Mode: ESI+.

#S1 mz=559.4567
227.2013 999 C14H27O2+
228.2028 301
282.2827 54
87.0459 53
199.1667 52
227.1677 39
367.3554 39
255.2395 38
557.3816 38
What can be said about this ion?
Ion C32H63O7+, likely [M+H]+ of C32H62O7; structure open. A better scan would help confirm this. (p = 0.84). RT = 9.2 min.
Possible structures (probability): CCCCCCCCCCCC(=O)OCCOCCOCCOCCOC(=O)CCCCCCCCCCC as [M+H]+ (38%); CCCCCCCCCCCC(=O)OCCOCCOCCOCCOCCOCCOCCCCCCCC as [M+H-H2O]+ (10%); not listed (52%)

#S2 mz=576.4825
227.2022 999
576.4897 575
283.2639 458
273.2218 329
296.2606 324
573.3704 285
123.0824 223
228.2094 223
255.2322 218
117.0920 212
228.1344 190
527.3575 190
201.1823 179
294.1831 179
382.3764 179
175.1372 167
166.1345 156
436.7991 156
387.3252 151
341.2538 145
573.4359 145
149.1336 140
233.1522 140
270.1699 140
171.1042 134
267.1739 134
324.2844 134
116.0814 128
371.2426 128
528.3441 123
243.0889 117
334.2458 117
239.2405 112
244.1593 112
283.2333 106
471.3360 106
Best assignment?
Small ions: 149.1336 C11H17+, 117.0920 C6H13O2+, 116.0814 C4H10N3O+. No formula scored well. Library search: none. RT = 9.2 min

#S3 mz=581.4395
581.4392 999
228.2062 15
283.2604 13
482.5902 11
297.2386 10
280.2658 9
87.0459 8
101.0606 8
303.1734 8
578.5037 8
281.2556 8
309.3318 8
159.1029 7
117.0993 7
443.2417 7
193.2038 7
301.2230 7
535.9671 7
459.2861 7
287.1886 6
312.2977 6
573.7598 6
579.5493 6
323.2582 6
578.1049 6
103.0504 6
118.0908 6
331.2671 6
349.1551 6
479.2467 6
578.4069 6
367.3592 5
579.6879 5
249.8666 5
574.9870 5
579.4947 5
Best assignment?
Composition C32H62NaO7+; not identified further. This ion alone may not settle the call. RT = 9.2 min

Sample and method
Source: Homo sapiens
Instrument: maXis impact HD
Run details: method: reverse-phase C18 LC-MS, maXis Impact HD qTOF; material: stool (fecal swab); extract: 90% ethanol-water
Project: American Gut Phase 1 - Metabolomics
Accession: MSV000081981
